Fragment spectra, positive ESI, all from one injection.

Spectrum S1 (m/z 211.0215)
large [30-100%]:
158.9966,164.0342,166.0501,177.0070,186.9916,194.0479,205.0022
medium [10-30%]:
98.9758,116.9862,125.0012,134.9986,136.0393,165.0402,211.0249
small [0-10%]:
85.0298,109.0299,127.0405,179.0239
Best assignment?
The ion is C7H8NaO6+. Another ion of the same compound would help confirm this. Some main peaks are unassigned, so the spectrum may be mixed. tR 0.7 min.

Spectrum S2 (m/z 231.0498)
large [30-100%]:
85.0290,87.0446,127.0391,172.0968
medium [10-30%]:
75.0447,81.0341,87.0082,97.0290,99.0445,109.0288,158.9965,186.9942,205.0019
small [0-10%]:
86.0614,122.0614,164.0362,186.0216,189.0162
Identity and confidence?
Tentative composition C9H11O7+. tR 0.8 min.
Candidates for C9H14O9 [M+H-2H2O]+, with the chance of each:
- O=C(O)CC(=O)OCC1OC(O)C(O)C(O)C1O: 0.42
- not listed: 0.58
Peak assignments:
- 127.0391 C6H7O3+
- 109.0288 C6H5O2+
- 99.0445 C5H7O2+
- 97.0290 C5H5O2+
- 87.0446 C4H7O2+
- 87.0082 C3H3O3+
- 85.0290 C4H5O2+
- 81.0341 C5H5O+
- 75.0447 C3H7O2+

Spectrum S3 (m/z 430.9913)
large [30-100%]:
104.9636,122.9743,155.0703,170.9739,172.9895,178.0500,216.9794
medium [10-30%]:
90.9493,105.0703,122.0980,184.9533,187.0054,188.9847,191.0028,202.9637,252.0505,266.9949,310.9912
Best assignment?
Low-mass fragments fit 105.0703 C8H9+. tR 0.7 min.

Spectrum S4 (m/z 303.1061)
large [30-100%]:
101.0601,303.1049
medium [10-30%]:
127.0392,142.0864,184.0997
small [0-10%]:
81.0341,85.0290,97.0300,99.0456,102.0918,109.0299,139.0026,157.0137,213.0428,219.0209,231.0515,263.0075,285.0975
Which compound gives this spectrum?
Low-mass fragments fit 102.0918 C5H12NO+, 101.0601 C5H9O2+, 85.0290 C4H5O2+, 81.0341 C5H5O+. tR 0.7 min.

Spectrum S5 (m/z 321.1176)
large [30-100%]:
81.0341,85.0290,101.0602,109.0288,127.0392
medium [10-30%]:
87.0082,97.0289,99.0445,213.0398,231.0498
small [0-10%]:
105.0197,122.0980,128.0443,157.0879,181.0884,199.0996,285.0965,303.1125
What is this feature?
Likely formula C13H20O9 ([M+H]+, ion C13H21O9+). tR 0.8 min.
Peak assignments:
- 285.0965 C13H17O7+ loss of 2 H2O
- 231.0498 C9H11O7+ loss of C4H10O2
- 127.0392 C6H7O3+
- 109.0288 C6H5O2+
- 101.0602 C5H9O2+
- 99.0445 C5H7O2+
- 97.0289 C5H5O2+
- 87.0082 C3H3O3+
- 85.0290 C4H5O2+
- 81.0341 C5H5O+

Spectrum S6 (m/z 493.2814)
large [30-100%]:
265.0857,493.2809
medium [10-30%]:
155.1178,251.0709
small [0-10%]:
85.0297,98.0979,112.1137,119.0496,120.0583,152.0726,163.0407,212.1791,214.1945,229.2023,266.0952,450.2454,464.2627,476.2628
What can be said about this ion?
Tentatively O=C1C2c3cc(ccc3OC2c2ccc(O)cc2)C2CC(O)=NCCCN1CCCCNCCCN2 or a related isomer (C28H36N4O4, [M+H]+). This scan alone may not settle the call. tR 0.7 min.
Candidates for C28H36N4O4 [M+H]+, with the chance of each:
- O=C1C2c3cc(ccc3OC2c2ccc(O)cc2)C2CC(O)=NCCCN1CCCCNCCCN2: 0.30
- O=C1CC2NCCCCNCCCN(CCCN1)C(=O)C1c3cc2ccc3OC1c1ccc(O)cc1: 0.07
- O=C1CC2NCCCNCCCCN(CCCN1)C(=O)C=Cc1ccc(O)c(c1)Oc1ccc2cc1: 0.06
- O=C1CC2NCCCNCCCCN(CCCN1)C(=O)C1c3c(cccc32)OC1c1ccc(O)cc1: 0.05
- not listed: 0.52
Peak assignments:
- 493.2809 C28H37N4O4+ (precursor)
- 266.0952 C17H14O3+•
- 265.0857 C17H13O3+
- 251.0709 C16H11O3+
- 229.2023 C11H25N4O+
- 155.1178 C8H15N2O+
- 119.0496 C8H7O+

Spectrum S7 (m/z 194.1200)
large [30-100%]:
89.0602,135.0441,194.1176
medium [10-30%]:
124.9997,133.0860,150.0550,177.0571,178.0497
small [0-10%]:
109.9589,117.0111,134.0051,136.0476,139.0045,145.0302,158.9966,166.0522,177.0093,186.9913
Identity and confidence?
Likely formula C11H15NO2 ([M+H]+, ion C11H16NO2+). tR 0.7 min.
Peak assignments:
- 194.1176 C11H16NO2+ (precursor)
- 150.0550 C8H8NO2+ loss of C3H8
- 135.0441 C8H7O2+ loss of C3H9N

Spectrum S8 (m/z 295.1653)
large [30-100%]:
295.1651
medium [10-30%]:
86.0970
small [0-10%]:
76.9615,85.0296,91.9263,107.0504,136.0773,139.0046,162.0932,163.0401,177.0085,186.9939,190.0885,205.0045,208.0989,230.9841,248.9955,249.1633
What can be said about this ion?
Tentative composition C15H23N2O4+. tR 0.9 min.

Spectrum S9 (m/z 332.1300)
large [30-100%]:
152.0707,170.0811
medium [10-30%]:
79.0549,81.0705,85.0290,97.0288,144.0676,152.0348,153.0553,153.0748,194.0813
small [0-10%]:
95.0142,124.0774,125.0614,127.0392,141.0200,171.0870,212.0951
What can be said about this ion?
Low-mass fragments fit 153.0553 C8H9O3+, 97.0288 C5H5O2+, 85.0290 C4H5O2+, 81.0705 C6H9+, 79.0549 C6H7+. tR 0.6 min.

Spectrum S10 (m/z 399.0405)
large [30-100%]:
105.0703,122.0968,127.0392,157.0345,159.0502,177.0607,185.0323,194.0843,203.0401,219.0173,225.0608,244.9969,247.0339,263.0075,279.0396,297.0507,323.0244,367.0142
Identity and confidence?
Precursor loses CH4O to 367.0142. Low-mass fragments fit 122.0968 C8H12N+, 105.0703 C8H9+. tR 0.7 min.

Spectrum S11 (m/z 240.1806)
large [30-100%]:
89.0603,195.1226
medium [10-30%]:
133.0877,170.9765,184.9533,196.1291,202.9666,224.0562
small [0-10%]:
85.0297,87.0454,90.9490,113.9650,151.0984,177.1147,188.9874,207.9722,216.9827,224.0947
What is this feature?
Tentative composition C10H26NO5+. tR 0.7 min.
Peak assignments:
- 195.1226 C8H19O5+ loss of C2H7N
- 89.0603 C4H9O2+

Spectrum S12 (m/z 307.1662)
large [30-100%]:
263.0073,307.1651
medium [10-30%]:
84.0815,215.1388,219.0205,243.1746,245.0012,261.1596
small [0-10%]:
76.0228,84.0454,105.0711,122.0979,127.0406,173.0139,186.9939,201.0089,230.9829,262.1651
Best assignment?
Tentative composition C16H23N2O4+. This scan alone may not settle the call. tR 0.7 min.

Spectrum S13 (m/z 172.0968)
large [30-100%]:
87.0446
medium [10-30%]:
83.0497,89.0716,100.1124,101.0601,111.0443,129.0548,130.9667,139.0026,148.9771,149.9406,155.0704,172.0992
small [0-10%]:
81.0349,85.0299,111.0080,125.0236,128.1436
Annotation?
Tentative composition C8H14NO3+. tR 0.9 min.
Peak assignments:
- 172.0992 C8H14NO3+ (precursor)
- 155.0704 C8H11O3+ loss of NH3
- 129.0548 C6H9O3+ loss of C2H5N
- 111.0443 C6H7O2+ loss of C2H7NO
- 101.0601 C5H9O2+ loss of C3H5NO
- 100.1124 C6H14N+ loss of C2O3
- 87.0446 C4H7O2+ loss of C4H7NO
- 83.0497 C5H7O+ loss of C3H7NO2

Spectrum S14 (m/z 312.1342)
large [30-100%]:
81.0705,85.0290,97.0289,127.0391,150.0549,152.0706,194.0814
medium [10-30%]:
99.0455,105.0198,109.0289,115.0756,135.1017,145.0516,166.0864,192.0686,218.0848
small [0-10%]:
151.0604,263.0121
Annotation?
Formula candidates: C17H18N3O3+ (score 0.80, explains 76%). Top candidate: [M+H]+ of C17H17N3O3. Assuming C17H18N3O3+: fragment formulas: 194.0814 C10H12NO3+, 166.0864 C9H12NO2+, 152.0706 C8H10NO2+, 150.0549 C8H8NO2+, 127.0391 C6H7O3+, 115.0756 C6H11O2+, 109.0289 C6H5O2+, 97.0289 C5H5O2+, 85.0290 C4H5O2+, 81.0705 C6H9+. tR 0.7 min.

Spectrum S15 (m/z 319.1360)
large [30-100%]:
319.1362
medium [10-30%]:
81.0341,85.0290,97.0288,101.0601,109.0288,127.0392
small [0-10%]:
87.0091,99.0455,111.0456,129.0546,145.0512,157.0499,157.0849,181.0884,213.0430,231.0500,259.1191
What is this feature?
Low-mass fragments fit 109.0288 C6H5O2+, 101.0601 C5H9O2+, 97.0288 C5H5O2+, 85.0290 C4H5O2+, 81.0341 C5H5O+. tR 0.7 min.

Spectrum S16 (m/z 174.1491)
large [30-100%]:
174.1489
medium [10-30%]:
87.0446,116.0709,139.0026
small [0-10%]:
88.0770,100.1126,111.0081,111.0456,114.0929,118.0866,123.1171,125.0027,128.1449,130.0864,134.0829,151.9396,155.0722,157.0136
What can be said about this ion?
Likely formula C9H19NO2 ([M+H]+, ion C9H20NO2+). tR 0.7 min.

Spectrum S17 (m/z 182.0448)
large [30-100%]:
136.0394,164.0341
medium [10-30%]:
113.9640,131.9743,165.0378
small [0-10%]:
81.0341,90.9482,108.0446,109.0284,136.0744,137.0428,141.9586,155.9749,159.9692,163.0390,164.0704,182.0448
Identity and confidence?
[M+H]+ of C8H7NO4, probably DIBOA, O=C1C(O)Oc2ccccc2N1O. tR 0.8 min.
Candidates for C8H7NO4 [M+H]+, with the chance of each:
- DIBOA, O=C1C(O)Oc2ccccc2N1O: 0.76
- O=C1Nc2ccc(O)cc2OC1O: 0.04
- not listed: 0.20
Peak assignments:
- 182.0448 C8H8NO4+ (precursor)
- 164.0341 C8H6NO3+ loss of H2O
- 136.0394 C7H6NO2+ loss of CH2O2

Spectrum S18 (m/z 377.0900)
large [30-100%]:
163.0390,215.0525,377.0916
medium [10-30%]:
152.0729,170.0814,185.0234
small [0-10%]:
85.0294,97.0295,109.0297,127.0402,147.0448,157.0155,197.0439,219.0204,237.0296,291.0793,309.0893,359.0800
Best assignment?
Precursor loses H2O to 359.0800. Low-mass fragments fit 127.0402 C6H7O3+, 85.0294 C4H5O2+. tR 0.6 min.

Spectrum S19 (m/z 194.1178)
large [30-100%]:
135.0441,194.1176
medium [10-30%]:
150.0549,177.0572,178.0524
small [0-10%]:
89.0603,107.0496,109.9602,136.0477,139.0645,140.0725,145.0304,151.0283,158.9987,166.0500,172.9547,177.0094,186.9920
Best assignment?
Tentative composition C11H16NO2+. tR 0.8 min.
Peak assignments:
- 194.1176 C11H16NO2+ (precursor)
- 150.0549 C8H8NO2+ loss of C3H8
- 135.0441 C8H7O2+ loss of C3H9N
- 107.0496 C7H7O+ loss of C4H9NO

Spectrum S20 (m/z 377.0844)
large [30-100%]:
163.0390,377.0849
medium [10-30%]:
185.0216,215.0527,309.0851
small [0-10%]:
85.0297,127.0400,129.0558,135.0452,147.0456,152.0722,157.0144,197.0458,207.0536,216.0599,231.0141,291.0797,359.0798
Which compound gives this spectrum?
[M+Na]+ of C16H18O9; probably Chlorogenic Acid, O=C(C=Cc1ccc(O)c(O)c1)OC1CC(O)(C(=O)O)CC(O)C1O or a near isomer. tR 0.7 min.
Candidates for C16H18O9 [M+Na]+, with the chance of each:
- Chlorogenic Acid, O=C(C=Cc1ccc(O)c(O)c1)OC1CC(O)(C(=O)O)CC(O)C1O: 0.14
- Cryptochlorogenic acid, O=C(C=Cc1ccc(O)c(O)c1)OC1C(O)CC(O)(C(=O)O)CC1O: 0.06
- 1-Caffeoylquinic acid, O=C(C=Cc1ccc(O)c(O)c1)OC1(C(=O)O)CC(O)C(O)C(O)C1: 0.03
- not listed: 0.77
Peak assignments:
- 377.0849 C16H18NaO9+ (precursor)
- 231.0141 C8H7O8+
- 215.0527 C7H12NaO6+
- 197.0458 C9H9O5+
- 185.0216 C9H6NaO3+
- 163.0390 C9H7O3+
- 157.0144 C6H5O5+
- 135.0452 C8H7O2+
- 129.0558 C6H9O3+
- 127.0400 C6H7O3+

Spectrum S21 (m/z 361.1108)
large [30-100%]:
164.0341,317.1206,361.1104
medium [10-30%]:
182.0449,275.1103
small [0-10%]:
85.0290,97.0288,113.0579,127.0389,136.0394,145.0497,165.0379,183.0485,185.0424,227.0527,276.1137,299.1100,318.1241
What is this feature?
Likely formula C13H22O10 ([M+Na]+, ion C13H22NaO10+). tR 0.7 min.

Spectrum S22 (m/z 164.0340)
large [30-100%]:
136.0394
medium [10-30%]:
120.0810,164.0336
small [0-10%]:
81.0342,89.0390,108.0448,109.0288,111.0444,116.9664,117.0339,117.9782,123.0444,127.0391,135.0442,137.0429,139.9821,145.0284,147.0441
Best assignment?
The ion is C8H6NO3+. This scan alone may not settle the call. tR 0.7 min.
Candidates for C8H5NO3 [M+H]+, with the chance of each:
- 6-hydroxy-1,3-benzoxazole-2-carbaldehyde, O=Cc1nc2ccc(O)cc2o1: 0.22
- 5-hydroxy-1,3-benzoxazole-2-carbaldehyde, O=Cc1nc2cc(O)ccc2o1: 0.11
- not listed: 0.67
Peak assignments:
- 164.0336 C8H6NO3+ (precursor)
- 136.0394 C7H6NO2+ loss of CO

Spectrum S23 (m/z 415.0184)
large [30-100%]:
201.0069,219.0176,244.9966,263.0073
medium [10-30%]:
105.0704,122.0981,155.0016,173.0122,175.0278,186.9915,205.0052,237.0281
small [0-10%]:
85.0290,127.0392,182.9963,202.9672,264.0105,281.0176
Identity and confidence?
Likely metal adduct ion. tR 0.8 min.

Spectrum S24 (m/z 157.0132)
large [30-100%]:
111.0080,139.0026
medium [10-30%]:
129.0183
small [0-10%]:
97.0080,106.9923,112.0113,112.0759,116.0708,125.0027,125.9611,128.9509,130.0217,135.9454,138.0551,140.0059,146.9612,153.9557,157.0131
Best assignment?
The ion is C6H5O5+. This scan alone may not settle the call. tR 0.7 min.
Candidates, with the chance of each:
- Citric acid, O=C(O)CC(O)(CC(=O)O)C(=O)O as [M+H-2H2O]+: 0.30
- 2-(2,5-dioxofuran-3-yl)acetic acid, O=C(O)CC1=CC(=O)OC1=O as [M+H]+: 0.15
- 2,6-dioxo-3H-pyran-5-carboxylic acid, O=C1CC=C(C(=O)O)C(=O)O1 as [M+H]+: 0.08
- O=C1C=C(C(=O)O)CC(=O)O1 as [M+H]+: 0.07
- 2-(3-hydroxy-5-oxofuran-2-ylidene)acetic acid, O=C(O)C=C1OC(=O)C=C1O as [M+H]+: 0.03
- not listed: 0.37
Peak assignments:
- 157.0131 C6H5O5+ (precursor)
- 129.0183 C5H5O4+ loss of CO
- 111.0080 C5H3O3+ loss of CH2O2

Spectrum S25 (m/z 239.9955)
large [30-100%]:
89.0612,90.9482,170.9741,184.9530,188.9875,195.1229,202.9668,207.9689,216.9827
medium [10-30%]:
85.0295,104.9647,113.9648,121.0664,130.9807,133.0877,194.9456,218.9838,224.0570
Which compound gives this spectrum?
Likely inorganic or metal-containing ion. tR 0.8 min.

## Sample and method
Organism or sample type: Zea mays
MS platform: Q-Exactive
Sample metadata: health: infected; method: Q-Exactive LC-MS/MS
Dataset: 3D-Maize I
